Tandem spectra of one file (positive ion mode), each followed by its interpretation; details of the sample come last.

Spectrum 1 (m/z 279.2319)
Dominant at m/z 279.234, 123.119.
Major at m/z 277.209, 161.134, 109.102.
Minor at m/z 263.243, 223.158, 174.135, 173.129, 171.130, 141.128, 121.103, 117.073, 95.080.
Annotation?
Ion formula probably C18H31O2+. Retention 7.0 min.

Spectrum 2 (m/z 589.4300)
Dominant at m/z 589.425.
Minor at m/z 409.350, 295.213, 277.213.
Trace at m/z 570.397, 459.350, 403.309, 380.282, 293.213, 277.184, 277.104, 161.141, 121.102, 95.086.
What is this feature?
Low-mass fragments fit 161.141 C6H17N4O+, 121.102 C9H13+. No formula scored well. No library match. Retention 7.0 min.

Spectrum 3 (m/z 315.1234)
Dominant at m/z 149.060 [C9H9O2+ from *CCOC(=O)c1ccccc1].
Minor at m/z 313.270, 150.066, 105.035 [C7H5O+ benzoyl].
Annotation?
Likely Diethylene glycol dibenzoate, O=C(OCCOCCOC(=O)c1ccccc1)c1ccccc1 (C18H18O5, [M+H]+). Retention 7.1 min.
Chance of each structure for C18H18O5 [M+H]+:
- Diethylene glycol dibenzoate, O=C(OCCOCCOC(=O)c1ccccc1)c1ccccc1 86%
- not listed 14%

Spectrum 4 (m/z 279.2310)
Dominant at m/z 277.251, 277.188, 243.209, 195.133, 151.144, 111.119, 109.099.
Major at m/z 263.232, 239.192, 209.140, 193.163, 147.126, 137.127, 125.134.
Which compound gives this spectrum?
Losses from the precursor: 2 H2O to 243.209. Low-mass fragments fit 125.134 C9H17+, 111.119 C8H15+. No formula scored well. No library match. Retention 7.0 min.

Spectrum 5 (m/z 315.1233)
Dominant at m/z 149.060 [C9H9O2+].
Minor at m/z 313.276, 296.233, 277.220, 150.068, 149.023 [C8H5O3+], 105.035 [C7H5O+].
Trace at m/z 313.205, 150.036.
Best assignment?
Tentatively Diethylene glycol dibenzoate, O=C(OCCOCCOC(=O)c1ccccc1)c1ccccc1 (C18H18O5, [M+H]+). A better scan would help confirm this. Retention 7.0 min.
Chance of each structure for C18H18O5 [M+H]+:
- Diethylene glycol dibenzoate, O=C(OCCOCCOC(=O)c1ccccc1)c1ccccc1 62%
- not listed 38%

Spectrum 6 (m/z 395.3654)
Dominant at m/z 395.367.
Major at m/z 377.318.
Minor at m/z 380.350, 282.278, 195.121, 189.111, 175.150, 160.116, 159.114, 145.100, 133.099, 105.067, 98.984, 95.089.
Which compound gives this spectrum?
Ion formula probably C29H47+. A better scan would help confirm this. Retention 7.0 min.

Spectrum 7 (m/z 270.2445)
Dominant at m/z 229.214 [C14H29O2+].
Major at m/z 247.225, 211.204 [C14H27O+], 211.192, 135.116 [C10H15+].
Minor at m/z 247.199, 237.223, 237.203, 230.214 [C13H28NO2+], 212.207, 211.169 [C13H23O2+], 167.142 [C11H19O+], 99.116 [C7H15+], 79.050.
Identity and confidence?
Likely formula C16H31NO2 ([M+H]+, ion C16H32NO2+). A better scan would help confirm this. Retention 7.0 min.
Chance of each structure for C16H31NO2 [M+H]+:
- (ethylideneamino) tetradecanoate, CC=NOC(=O)CCCCCCCCCCCCC 14%
- not listed 86%

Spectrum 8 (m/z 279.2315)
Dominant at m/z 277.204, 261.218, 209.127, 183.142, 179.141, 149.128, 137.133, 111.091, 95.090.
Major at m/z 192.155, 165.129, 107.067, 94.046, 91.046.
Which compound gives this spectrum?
Low-mass fragments fit 165.129 C11H17O+. No formula scored well. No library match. Retention 7.0 min.

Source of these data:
Sample origin: Homo sapiens
Instrument: maXis
Sample: treatment: decomposition of donor body outdoors; method: reverse phase C18, positive ESI, maXis II; extract: 80% methanol; material: skin swab; clinical group: deceased
Project: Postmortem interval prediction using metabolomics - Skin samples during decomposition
